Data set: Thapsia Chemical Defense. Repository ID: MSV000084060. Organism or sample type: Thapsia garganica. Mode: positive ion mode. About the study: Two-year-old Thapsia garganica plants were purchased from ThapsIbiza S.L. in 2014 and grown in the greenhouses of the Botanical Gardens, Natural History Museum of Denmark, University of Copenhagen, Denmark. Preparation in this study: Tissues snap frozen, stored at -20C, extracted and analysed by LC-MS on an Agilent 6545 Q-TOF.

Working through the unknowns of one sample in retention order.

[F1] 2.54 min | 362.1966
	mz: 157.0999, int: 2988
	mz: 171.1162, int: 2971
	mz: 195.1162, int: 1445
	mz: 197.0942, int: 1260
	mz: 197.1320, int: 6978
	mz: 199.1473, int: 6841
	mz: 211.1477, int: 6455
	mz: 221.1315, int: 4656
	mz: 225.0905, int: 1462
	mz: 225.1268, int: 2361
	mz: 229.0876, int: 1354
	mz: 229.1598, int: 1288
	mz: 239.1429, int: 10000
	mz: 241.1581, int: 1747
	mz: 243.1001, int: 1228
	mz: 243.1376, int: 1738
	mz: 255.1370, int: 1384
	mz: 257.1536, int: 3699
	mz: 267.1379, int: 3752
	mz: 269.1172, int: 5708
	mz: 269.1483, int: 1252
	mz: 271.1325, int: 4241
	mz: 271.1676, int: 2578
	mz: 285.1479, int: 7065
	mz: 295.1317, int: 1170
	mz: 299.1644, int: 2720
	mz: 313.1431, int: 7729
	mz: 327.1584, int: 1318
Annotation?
Reads as calcium adduct ion (CaC16H34O6+).

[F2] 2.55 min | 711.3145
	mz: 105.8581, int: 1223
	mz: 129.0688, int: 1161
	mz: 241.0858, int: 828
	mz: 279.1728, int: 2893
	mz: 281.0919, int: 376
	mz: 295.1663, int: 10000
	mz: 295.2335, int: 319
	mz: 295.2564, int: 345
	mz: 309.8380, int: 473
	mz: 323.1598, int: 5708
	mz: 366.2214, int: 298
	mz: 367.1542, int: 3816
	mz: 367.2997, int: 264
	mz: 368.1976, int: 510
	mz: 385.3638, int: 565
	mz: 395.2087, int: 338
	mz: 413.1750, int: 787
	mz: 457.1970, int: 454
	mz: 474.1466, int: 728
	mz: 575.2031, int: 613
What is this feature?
Tentative composition C40H48NaO10+.
Structure candidates for C20H24O5 [2M+Na]+, most likely first: CC(C)c1cc2c(c(=O)oc1=O)C13CCCC(C)(C)C1CC2OC3=O, p=0.16; transtaganolide C, C=CC1(C)CCC2C(C)(C)C3C=C4C=C(OC)OC(=O)C1C42OC3=O, p=0.07; CC1CCC2(C)C3(C)CCC2(OC3=O)C12CC(c1ccoc1)OC2=O, p=0.03; not listed, p=0.74
Assigned peaks: 129.0688: C10H9+; 241.0858: C15H13O3+; 323.1598: C19H24NaO3+

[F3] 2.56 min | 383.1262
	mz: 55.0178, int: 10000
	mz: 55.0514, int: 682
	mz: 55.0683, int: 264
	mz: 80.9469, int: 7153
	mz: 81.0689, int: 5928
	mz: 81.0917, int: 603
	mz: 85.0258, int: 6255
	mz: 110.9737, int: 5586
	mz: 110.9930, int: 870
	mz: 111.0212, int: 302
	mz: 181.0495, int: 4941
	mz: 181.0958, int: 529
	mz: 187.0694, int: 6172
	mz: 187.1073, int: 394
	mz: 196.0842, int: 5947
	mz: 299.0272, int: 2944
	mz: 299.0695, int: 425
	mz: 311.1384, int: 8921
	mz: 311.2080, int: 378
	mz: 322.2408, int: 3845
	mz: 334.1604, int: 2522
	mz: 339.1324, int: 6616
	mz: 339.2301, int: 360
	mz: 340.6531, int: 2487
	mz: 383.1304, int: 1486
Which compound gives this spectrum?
Tentative composition C20H24KO5+. Another ion of the same compound would help confirm this.
Assigned peaks: 55.0178: C3H3O+; 81.0689: C6H9+; 181.0495: C9H9O4+; 311.1384: C18H24KO2+ loss of C2O3; 339.1324: C19H24KO3+ loss of CO2

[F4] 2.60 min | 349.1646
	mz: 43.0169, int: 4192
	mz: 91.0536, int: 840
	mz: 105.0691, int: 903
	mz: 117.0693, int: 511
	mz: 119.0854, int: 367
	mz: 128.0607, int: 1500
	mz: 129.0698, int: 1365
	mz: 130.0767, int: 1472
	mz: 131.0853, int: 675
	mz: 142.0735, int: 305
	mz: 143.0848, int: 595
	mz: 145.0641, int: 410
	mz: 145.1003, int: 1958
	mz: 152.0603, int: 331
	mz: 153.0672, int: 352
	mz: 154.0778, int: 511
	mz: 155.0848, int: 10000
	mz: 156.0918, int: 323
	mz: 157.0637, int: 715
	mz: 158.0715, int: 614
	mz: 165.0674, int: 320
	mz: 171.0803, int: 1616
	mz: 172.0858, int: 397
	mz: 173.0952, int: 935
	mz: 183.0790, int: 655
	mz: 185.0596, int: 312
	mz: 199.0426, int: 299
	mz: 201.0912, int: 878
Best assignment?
The ion is C19H25O6+. A better scan would help confirm this.
Assigned peaks: 43.0169: C2H3O+; 91.0536: C7H7+; 105.0691: C8H9+; 117.0693: C9H9+; 128.0607: C10H8+•; 129.0698: C10H9+; 130.0767: C10H10+•; 131.0853: C10H11+; 143.0848: C11H11+; 145.0641: C10H9O+; 145.1003: C11H13+; 155.0848: C12H11+ loss of C7H14O6; 157.0637: C11H9O+ loss of C8H16O5; 171.0803: C12H11O+ loss of C7H14O5; 173.0952: C12H13O+ loss of C7H12O5; 183.0790: C13H11O+ loss of C6H14O5; 201.0912: C13H13O2+ loss of C6H12O4

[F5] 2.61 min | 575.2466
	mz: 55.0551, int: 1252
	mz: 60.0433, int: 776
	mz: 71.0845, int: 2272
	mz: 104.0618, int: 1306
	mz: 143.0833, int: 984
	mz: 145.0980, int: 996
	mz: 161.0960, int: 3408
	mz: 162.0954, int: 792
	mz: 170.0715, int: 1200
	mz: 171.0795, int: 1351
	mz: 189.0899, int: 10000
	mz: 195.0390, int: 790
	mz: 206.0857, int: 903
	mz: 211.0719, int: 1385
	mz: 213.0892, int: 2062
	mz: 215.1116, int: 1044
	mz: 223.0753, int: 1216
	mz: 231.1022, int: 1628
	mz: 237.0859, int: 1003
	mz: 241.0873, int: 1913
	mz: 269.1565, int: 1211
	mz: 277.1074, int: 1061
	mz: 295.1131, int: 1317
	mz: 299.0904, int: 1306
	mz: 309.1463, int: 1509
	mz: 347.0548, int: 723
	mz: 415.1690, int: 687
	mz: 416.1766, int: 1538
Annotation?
C28H40NaO11+; most likely C28H40O11 as [M+Na]+. No structure assigned. Likely class: Carboxylic acids and derivatives. A better scan would help confirm this.
Structure candidates for C28H40O11 [M+Na]+, most likely first: CC=C(C)C(=O)OC1C(C)=C2C(C1OC(=O)CCCCC)C(C)(OC(C)=O)CC(O)C1(O)C2OC(=O)C1(C)O, p=0.41; not listed, p=0.59
Assigned peaks: 55.0551: C4H7+; 71.0845: C5H11+; 104.0618: C8H8+•; 161.0960: C11H13O+; 170.0715: C12H10O+•; 171.0795: C12H11O+; 189.0899: C12H13O2+; 211.0719: C12H12NaO2+; 223.0753: C15H11O2+; 231.1022: C14H15O3+; 277.1074: C15H17O5+; 415.1690: C21H28NaO7+ loss of C7H12O4; 416.1766: C21H29NaO7+•

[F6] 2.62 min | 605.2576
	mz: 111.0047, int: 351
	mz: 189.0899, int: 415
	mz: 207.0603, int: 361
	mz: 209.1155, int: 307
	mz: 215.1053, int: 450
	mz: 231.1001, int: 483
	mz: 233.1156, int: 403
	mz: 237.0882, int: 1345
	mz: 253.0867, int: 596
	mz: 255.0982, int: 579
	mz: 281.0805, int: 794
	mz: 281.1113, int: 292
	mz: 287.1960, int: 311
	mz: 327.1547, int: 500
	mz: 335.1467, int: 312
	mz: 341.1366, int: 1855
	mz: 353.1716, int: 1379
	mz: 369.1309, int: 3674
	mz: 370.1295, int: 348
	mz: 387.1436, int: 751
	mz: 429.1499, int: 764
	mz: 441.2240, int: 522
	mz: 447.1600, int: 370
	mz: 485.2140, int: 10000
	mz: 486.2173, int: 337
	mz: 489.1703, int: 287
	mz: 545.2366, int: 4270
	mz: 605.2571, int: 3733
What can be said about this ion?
C29H42NaO12+; most likely C29H42O12 as [M+Na]+. No structure assigned.
Assigned peaks: 189.0899: C12H13O2+; 215.1053: C14H15O2+; 237.0882: C14H14NaO2+; 253.0867: C16H13O3+; 255.0982: C14H16NaO3+; 281.0805: C17H13O4+; 327.1547: C18H24NaO4+; 369.1309: C19H22NaO6+; 387.1436: C21H23O7+; 429.1499: C21H26NaO8+ loss of C8H16O4; 605.2571: C29H42NaO12+ (precursor)

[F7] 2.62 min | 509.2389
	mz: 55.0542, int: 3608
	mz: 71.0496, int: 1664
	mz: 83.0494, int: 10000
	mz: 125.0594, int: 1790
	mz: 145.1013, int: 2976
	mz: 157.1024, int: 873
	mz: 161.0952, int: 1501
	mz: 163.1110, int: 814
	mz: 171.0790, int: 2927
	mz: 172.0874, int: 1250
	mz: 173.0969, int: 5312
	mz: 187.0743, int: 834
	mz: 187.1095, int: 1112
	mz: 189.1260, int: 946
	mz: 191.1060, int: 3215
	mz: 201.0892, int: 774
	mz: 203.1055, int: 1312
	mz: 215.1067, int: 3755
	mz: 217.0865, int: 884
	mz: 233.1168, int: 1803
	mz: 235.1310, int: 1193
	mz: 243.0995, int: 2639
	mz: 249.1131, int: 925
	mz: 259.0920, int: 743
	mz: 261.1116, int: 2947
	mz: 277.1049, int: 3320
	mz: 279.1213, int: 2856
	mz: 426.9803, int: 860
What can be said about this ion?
Tentatively Nortrilobolide, CC=C(C)C(=O)OC1CC2C(=C1C)C1OC(=O)C(C)(O)C1(O)C(OC(=O)CCC)CC2(C)OC(C)=O (C26H36O10, [M+H]+).
Structure candidates for C26H36O10 [M+H]+, most likely first: Nortrilobolide, CC=C(C)C(=O)OC1CC2C(=C1C)C1OC(=O)C(C)(O)C1(O)C(OC(=O)CCC)CC2(C)OC(C)=O, p=0.53; not listed, p=0.47
Assigned peaks: 55.0542: C4H7+; 71.0496: C4H7O+; 83.0494: C5H7O+; 125.0594: C7H9O2+; 145.1013: C11H13+; 161.0952: C11H13O+; 163.1110: C11H15O+; 171.0790: C12H11O+; 172.0874: C12H12O+•; 187.0743: C12H11O2+; 189.1260: C13H17O+; 191.1060: C12H15O2+; 201.0892: C13H13O2+; 203.1055: C13H15O2+; 215.1067: C14H15O2+; 217.0865: C13H13O3+; 233.1168: C14H17O3+; 235.1310: C14H19O3+; 243.0995: C15H15O3+; 249.1131: C14H17O4+; 261.1116: C15H17O4+; 277.1049: C15H17O5+; 279.1213: C15H19O5+

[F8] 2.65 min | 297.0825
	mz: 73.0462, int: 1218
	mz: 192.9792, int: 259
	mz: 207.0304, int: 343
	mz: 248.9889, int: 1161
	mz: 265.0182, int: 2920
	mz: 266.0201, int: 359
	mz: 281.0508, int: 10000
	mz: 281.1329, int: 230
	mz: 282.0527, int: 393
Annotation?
Likely siloxane background ion.

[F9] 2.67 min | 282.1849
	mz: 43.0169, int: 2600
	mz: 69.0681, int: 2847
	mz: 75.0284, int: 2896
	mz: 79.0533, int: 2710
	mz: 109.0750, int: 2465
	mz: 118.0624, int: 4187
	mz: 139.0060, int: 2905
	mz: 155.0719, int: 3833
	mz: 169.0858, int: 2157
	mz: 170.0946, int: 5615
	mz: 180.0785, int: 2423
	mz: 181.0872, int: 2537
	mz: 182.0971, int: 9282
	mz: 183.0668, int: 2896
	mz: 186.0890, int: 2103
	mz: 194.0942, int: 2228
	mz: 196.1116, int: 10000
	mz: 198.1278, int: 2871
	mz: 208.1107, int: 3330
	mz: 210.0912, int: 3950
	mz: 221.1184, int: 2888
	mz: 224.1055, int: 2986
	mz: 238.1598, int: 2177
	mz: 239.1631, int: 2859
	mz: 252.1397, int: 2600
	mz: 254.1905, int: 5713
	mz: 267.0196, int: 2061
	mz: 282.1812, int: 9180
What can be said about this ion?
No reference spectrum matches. Ranked ion formulas (unconfirmed): C19H24NO+, score 0.84. The first would be C19H23NO as [M+H]+. Assuming C19H24NO+: fragments: 254.1905 C18H24N+, 238.1598 C17H20N+, 224.1055 C15H14NO+, 210.0912 C14H12NO+, 208.1107 C15H14N+, 198.1278 C14H16N+, 196.1116 C14H14N+, 182.0971 C13H12N+, 79.0533 C6H7+, 43.0169 C2H3O+. Losses from the precursor: CO to 254.1905.

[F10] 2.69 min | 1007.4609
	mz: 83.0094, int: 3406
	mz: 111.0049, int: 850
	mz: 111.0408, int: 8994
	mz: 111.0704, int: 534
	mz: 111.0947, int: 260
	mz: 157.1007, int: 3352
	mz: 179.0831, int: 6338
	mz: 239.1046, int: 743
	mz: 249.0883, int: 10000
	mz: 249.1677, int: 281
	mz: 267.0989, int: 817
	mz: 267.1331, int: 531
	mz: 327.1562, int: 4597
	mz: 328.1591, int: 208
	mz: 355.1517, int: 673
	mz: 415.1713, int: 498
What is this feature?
Tentative composition C52H72NaO18+. A better scan would help confirm this.
Assigned peaks: 83.0094: C2H4NaO2+; 111.0049: C3H4NaO3+; 111.0408: C4H8NaO2+; 157.1007: C12H13+; 249.0883: C15H14NaO2+; 267.1331: C16H20NaO2+

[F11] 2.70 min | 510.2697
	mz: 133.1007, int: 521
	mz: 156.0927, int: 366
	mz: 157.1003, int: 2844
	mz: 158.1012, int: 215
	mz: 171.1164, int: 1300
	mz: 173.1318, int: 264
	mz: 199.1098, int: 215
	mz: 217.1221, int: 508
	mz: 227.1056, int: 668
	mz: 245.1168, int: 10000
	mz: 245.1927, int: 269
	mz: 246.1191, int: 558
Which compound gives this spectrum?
C26H40NO9+; most likely C26H36O9 as [M+NH4]+. No structure assigned.
Assigned peaks: 133.1007: C10H13+; 157.1003: C12H13+; 171.1164: C13H15+; 217.1221: C14H17O2+; 227.1056: C15H15O2+; 245.1168: C15H17O3+

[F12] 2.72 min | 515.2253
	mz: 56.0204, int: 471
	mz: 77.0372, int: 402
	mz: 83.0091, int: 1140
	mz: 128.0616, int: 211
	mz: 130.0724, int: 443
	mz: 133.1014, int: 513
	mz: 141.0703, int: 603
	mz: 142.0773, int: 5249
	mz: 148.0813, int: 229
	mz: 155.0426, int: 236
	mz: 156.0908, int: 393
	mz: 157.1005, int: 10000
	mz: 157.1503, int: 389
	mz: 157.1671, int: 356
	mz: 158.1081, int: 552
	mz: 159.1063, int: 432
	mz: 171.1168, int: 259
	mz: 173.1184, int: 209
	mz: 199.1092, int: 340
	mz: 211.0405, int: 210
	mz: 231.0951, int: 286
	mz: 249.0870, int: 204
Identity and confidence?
C26H36NaO9+; most likely C26H36O9 as [M+Na]+. No structure assigned. Another ion of the same compound would help confirm this.
Assigned peaks: 77.0372: C6H5+; 83.0091: C2H4NaO2+; 133.1014: C10H13+; 141.0703: C11H9+; 142.0773: C11H10+•; 157.1005: C12H13+

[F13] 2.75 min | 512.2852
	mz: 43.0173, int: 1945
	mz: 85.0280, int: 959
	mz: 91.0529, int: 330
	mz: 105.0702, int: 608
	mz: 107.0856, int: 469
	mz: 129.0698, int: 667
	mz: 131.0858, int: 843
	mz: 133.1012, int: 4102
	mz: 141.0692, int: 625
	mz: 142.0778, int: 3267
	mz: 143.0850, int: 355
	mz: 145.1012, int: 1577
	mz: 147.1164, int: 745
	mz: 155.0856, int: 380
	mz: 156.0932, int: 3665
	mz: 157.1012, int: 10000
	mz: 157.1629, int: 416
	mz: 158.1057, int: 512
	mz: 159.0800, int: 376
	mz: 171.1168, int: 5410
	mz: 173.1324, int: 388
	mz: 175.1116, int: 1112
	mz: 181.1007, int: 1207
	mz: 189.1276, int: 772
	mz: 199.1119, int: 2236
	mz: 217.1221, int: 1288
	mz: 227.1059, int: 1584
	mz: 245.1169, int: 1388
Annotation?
C26H42NO9+; most likely C26H38O9 as [M+NH4]+. No structure assigned.
Assigned peaks: 43.0173: C2H3O+; 85.0280: C4H5O2+; 105.0702: C8H9+; 107.0856: C8H11+; 129.0698: C10H9+; 131.0858: C10H11+; 133.1012: C10H13+; 141.0692: C11H9+; 142.0778: C11H10+•; 145.1012: C11H13+; 147.1164: C11H15+; 156.0932: C12H12+•; 157.1012: C12H13+; 171.1168: C13H15+; 175.1116: C12H15O+; 181.1007: C14H13+; 189.1276: C13H17O+; 199.1119: C14H15O+; 217.1221: C14H17O2+; 227.1059: C15H15O2+; 245.1169: C15H17O3+

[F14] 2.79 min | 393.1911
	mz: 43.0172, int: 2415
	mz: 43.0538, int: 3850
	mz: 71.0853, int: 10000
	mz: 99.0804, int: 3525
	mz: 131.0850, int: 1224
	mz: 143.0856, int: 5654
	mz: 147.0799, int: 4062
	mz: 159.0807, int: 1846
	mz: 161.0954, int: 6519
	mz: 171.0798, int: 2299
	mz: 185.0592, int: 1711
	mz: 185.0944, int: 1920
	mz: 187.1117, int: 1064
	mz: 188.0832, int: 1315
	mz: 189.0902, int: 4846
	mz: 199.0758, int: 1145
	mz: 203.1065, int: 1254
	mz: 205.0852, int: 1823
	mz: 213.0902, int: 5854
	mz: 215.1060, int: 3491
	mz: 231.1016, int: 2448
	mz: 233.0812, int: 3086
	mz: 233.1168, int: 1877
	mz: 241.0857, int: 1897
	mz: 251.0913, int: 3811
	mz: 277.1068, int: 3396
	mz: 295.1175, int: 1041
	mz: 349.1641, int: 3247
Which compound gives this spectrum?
C21H29O7+; most likely C21H28O7 as [M+H]+. No structure assigned.
Assigned peaks: 43.0172: C2H3O+; 43.0538: C3H7+; 71.0853: C5H11+; 99.0804: C6H11O+; 131.0850: C10H11+; 143.0856: C11H11+; 147.0799: C10H11O+; 159.0807: C11H11O+; 161.0954: C11H13O+; 171.0798: C12H11O+; 185.0592: C12H9O2+; 185.0944: C13H13O+; 187.1117: C13H15O+; 188.0832: C12H12O2+•; 189.0902: C12H13O2+; 199.0758: C13H11O2+ loss of C8H18O5; 203.1065: C13H15O2+ loss of C8H14O5; 205.0852: C12H13O3+ loss of C9H16O4; 213.0902: C14H13O2+ loss of C7H16O5; 215.1060: C14H15O2+ loss of C7H14O5; 231.1016: C14H15O3+ loss of C7H14O4; 233.0812: C13H13O4+ loss of C8H16O3; 233.1168: C14H17O3+ loss of C7H12O4; 251.0913: C13H15O5+ loss of C8H14O2; 277.1068: C15H17O5+ loss of C6H12O2; 295.1175: C15H19O6+ loss of C6H10O; 349.1641: C19H25O6+ loss of C2H4O

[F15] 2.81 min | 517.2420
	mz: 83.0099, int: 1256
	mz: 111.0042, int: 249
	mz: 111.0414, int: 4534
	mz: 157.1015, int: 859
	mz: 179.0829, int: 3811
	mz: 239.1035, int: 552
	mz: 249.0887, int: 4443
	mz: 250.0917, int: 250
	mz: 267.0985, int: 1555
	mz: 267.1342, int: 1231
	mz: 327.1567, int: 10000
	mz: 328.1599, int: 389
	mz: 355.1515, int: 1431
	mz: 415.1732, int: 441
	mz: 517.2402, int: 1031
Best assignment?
Tentative composition C28H37O9+. A better scan would help confirm this.
Assigned peaks: 157.1015: C12H13+; 249.0887: C17H13O2+; 327.1567: C20H23O4+ loss of C8H14O5; 355.1515: C21H23O5+ loss of C7H14O4; 415.1732: C23H27O7+ loss of C5H10O2; 517.2402: C28H37O9+ (precursor)

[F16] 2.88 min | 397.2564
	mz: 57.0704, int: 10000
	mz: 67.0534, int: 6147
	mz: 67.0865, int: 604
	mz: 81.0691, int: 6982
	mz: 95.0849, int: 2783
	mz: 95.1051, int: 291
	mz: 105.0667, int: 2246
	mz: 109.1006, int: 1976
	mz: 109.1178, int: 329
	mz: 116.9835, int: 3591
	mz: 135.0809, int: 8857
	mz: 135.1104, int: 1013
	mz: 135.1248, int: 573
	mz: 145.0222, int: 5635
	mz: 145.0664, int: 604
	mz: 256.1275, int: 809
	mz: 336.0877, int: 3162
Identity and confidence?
Tentative composition C22H37O6+. A better scan would help confirm this.
Assigned peaks: 57.0704: C4H9+; 67.0534: C5H7+; 81.0691: C6H9+; 95.0849: C7H11+; 109.1006: C8H13+; 135.0809: C9H11O+

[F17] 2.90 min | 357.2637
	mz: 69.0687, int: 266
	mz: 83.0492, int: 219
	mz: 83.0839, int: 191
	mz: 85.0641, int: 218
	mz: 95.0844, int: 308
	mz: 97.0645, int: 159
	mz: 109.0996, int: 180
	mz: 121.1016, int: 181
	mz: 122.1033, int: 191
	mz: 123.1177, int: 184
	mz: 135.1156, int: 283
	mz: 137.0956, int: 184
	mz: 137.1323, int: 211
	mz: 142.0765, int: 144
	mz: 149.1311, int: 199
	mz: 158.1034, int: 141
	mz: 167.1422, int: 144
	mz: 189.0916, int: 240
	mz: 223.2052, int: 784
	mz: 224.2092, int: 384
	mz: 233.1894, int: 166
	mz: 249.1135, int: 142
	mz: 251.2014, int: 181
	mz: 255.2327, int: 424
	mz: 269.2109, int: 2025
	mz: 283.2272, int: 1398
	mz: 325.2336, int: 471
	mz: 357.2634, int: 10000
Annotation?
C20H37O5+; most likely C20H36O5 as [M+H]+. No structure assigned. A better scan would help confirm this.
Assigned peaks: 69.0687: C5H9+; 83.0492: C5H7O+; 85.0641: C5H9O+; 95.0844: C7H11+; 97.0645: C6H9O+; 121.1016: C9H13+; 135.1156: C10H15+; 137.0956: C9H13O+; 137.1323: C10H17+; 149.1311: C11H17+; 167.1422: C11H19O+ loss of C9H18O4; 189.0916: C12H13O2+ loss of C8H24O3; 223.2052: C15H27O+ loss of C5H10O4; 251.2014: C16H27O2+ loss of C4H10O3; 255.2327: C16H31O2+ loss of C4H6O3; 269.2109: C16H29O3+ loss of C4H8O2; 283.2272: C17H31O3+ loss of C3H6O2; 357.2634: C20H37O5+ (precursor)

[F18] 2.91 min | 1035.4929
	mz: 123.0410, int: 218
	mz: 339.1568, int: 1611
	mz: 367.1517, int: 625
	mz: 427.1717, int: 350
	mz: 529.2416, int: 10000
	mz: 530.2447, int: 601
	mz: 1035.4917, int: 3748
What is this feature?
The ion is C54H76NaO18+. Some main peaks are unassigned, so the spectrum may be mixed.

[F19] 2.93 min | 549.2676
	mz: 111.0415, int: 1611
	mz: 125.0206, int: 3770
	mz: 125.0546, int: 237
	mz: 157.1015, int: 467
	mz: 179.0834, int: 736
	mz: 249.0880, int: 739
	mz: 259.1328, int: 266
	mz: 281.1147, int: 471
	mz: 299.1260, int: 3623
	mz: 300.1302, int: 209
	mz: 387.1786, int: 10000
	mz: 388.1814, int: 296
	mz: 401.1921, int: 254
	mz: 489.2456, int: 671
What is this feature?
Tentative composition C27H42NaO10+.
Assigned peaks: 111.0415: C4H8NaO2+; 125.0206: C4H6NaO3+; 157.1015: C12H13+; 387.1786: C20H28NaO6+ loss of C7H14O4; 489.2456: C25H38NaO8+ loss of C2H4O2
